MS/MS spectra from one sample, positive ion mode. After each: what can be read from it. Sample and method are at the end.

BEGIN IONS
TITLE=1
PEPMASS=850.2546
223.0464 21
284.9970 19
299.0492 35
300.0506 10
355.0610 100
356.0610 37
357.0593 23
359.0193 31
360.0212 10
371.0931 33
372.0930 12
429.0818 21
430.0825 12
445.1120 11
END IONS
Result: Ion formula probably C42H44NO18+. Another ion of the same compound would help confirm this. Elutes at 7.6 min.
Peak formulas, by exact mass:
m/z 284.9970 C6H7NO12+•
m/z 356.0610 C14H14NO10+
m/z 357.0593 C18H13O8+
m/z 372.0930 C15H18NO10+
m/z 429.0818 C21H17O10+
m/z 430.0825 C13H20NO15+
m/z 445.1120 C22H21O10+

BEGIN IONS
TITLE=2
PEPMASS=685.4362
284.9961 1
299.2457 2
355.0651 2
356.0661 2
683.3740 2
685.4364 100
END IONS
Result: Composition C42H63NaO4P+; not identified further. Another ion of the same compound would help confirm this. Elutes at 7.1 min.

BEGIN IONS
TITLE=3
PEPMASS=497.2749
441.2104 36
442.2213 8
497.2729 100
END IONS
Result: Ion formula probably C26H34N8NaO+. This scan alone may not settle the call. Elutes at 5.6 min.

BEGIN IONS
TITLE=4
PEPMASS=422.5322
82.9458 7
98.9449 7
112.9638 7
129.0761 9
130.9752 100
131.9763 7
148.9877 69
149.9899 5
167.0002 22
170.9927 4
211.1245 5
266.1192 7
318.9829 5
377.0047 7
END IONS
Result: Reads as inorganic or metal-containing ion. Elutes at 4.7 min.

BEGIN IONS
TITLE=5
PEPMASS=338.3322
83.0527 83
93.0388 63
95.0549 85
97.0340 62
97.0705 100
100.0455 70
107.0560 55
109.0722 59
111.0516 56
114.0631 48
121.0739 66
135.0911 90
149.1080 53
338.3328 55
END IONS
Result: Low-mass fragments fit 135.0911 C8H11N2+. Elutes at 6.8 min.

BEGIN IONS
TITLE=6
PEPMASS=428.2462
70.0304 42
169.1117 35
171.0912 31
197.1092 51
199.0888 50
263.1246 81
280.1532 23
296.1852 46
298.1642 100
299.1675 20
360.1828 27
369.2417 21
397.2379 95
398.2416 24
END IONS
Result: Precursor loses C5H8 to 360.1828. Low-mass fragments fit 171.0912 C11H11N2+. Elutes at 3.3 min.

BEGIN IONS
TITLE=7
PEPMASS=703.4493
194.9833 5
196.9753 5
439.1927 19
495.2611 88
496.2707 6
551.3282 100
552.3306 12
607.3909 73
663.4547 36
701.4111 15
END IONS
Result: Ion formula probably C42H65NaO5P+. Elutes at 8.5 min.
Peak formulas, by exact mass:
m/z 551.3282 C34H48O4P+
m/z 607.3909 C38H56O4P+
m/z 663.4547 C42H64O4P+

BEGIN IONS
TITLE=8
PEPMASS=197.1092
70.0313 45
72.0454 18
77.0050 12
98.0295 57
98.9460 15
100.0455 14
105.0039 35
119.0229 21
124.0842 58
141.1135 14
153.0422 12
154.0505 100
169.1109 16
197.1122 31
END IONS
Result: Not annotated. Elutes at 4.7 min.

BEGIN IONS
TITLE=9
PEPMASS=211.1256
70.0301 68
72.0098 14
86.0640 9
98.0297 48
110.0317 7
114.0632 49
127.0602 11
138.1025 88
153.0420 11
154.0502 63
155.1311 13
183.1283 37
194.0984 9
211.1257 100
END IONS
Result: Precursor loses NH3 to 194.0984. Elutes at 2.7 min.

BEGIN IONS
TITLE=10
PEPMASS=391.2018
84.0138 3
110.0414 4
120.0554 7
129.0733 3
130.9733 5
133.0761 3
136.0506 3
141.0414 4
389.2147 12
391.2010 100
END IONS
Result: Low-mass fragments fit 133.0761 C8H9N2+. Elutes at 4.3 min.

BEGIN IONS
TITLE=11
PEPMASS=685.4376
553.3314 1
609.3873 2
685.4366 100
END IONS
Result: Composition C42H63NaO4P+; not identified further. Another ion of the same compound would help confirm this. Elutes at 7.4 min.

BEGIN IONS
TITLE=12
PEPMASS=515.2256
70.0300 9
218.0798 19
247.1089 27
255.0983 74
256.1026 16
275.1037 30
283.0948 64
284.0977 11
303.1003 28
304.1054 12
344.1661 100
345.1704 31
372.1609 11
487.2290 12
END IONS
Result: Precursor loses CO to 487.2290. Elutes at 4.3 min.

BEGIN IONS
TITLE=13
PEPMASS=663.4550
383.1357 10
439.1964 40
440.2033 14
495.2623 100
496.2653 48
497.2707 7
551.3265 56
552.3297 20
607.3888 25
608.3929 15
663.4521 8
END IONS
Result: Composition C42H64O4P+; not identified further. This scan alone may not settle the call. Elutes at 7.3 min.

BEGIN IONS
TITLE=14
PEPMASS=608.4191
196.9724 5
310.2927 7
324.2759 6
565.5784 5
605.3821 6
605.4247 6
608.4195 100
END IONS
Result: Ion formula probably C31H64NO6P2+. This scan alone may not settle the call. Elutes at 7.9 min.

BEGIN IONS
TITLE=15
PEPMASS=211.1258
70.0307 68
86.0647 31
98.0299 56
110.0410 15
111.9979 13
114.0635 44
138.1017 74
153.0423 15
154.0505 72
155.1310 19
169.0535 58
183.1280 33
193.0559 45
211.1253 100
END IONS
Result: Not annotated. Elutes at 4.0 min.

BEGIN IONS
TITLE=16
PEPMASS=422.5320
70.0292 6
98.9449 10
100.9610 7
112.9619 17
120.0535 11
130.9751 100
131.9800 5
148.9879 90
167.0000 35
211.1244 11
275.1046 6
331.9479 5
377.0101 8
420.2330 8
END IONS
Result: Reads as inorganic or metal-containing ion. Elutes at 4.0 min.

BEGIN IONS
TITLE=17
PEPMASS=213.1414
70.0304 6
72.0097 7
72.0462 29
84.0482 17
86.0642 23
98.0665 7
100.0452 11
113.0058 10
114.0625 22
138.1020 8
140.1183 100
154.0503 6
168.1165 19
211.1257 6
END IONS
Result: Unknown. Elutes at 3.0 min.

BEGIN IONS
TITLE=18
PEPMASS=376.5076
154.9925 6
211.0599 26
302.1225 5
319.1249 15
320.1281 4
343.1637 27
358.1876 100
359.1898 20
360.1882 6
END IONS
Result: Reads as inorganic or metal-containing ion. This scan alone may not settle the call. Elutes at 4.6 min.

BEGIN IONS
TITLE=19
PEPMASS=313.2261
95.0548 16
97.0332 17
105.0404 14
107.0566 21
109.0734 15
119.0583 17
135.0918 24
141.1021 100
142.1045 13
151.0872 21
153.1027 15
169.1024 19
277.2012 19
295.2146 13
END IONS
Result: Precursor loses H2O to 295.2146. Low-mass fragments fit 153.1027 C8H13N2O+, 141.1021 C7H13N2O+, 135.0918 C8H11N2+. Elutes at 4.1 min.

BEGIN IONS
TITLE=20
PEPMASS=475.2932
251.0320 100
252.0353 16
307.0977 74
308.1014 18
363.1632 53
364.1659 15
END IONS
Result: Ion formula probably C26H35N8O+. Another ion of the same compound would help confirm this. Much of the strong signal is not assigned to this ion. Elutes at 5.7 min.

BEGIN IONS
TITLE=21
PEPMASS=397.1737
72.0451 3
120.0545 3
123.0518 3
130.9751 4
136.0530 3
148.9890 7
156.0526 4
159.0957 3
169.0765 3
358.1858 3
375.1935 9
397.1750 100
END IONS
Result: Ion formula probably C20H26N2NaO5+. This scan alone may not settle the call. Elutes at 4.6 min.

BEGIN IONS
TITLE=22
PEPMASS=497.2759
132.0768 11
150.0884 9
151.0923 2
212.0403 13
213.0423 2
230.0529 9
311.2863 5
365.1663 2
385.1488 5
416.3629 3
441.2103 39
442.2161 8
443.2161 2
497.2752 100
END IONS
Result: Ion formula probably C26H34N8NaO+. This scan alone may not settle the call. Elutes at 5.7 min.

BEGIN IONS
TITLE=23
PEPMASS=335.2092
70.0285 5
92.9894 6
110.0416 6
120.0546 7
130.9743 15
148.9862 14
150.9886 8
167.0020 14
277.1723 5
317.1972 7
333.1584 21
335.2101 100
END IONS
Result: Precursor loses H2O to 317.1972. Low-mass fragments fit 70.0285 C3H4NO+. Elutes at 4.3 min.

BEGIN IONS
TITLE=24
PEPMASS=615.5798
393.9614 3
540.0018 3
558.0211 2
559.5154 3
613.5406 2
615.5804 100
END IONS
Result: Ion formula probably C38H76N2NaO2+. This scan alone may not settle the call. Elutes at 8.8 min.

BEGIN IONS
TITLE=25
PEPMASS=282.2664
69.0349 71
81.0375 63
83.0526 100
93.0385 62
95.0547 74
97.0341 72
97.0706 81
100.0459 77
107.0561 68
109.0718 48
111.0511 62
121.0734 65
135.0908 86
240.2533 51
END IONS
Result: Not annotated. Elutes at 6.0 min.

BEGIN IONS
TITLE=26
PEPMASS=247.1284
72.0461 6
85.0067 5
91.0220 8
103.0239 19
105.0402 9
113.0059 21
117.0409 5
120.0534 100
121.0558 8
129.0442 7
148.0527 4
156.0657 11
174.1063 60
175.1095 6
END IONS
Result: Precursor loses C3H9NO2 to 156.0657. Low-mass fragments fit 156.0657 C7H10NO3+. Elutes at 3.2 min.

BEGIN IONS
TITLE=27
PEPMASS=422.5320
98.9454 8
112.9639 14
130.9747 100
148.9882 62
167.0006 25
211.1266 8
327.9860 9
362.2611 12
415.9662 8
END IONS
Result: Reads as inorganic or metal-containing ion. Elutes at 5.3 min.

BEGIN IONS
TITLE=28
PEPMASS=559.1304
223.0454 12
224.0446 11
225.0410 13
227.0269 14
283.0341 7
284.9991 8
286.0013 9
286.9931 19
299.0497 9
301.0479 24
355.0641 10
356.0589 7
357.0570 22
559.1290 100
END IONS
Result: Ion formula probably C26H25ClN6NaO3S+. This scan alone may not settle the call. Elutes at 6.2 min.
Peak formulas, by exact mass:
m/z 223.0454 C14H9NS+•
m/z 559.1290 C26H25ClN6NaO3S+ precursor
Candidates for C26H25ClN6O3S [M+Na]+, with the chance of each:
N#CCCN(C1CCCC1)S(=O)(=O)c1ccc(Nc2ncc3c(n2)-c2ccc(Cl)cc2NC(=O)C3)cc1 (8%)
[C-]#[N+]CCN(C1CCCC1)S(=O)(=O)c1ccc(Nc2ncc3c(n2)-c2ccc(Cl)cc2NC(=O)C3)cc1 (3%)
other (89%)

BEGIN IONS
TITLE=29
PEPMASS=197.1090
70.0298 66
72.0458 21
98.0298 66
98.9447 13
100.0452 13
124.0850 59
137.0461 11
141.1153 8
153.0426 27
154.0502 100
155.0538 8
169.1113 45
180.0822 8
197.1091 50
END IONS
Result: Not annotated. Elutes at 3.9 min.

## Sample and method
Source given for the study: Skin microbe isolates
MS platform: impact HD
Study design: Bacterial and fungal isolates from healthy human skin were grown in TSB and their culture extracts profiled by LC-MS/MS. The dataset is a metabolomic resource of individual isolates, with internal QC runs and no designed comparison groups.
Medium: TSB
Material: culture extract of skin isolate
Extract: SPE HLB, 100% MeOH elution
Setting: human skin isolate
Project: Human Skin Microbiome Isolates
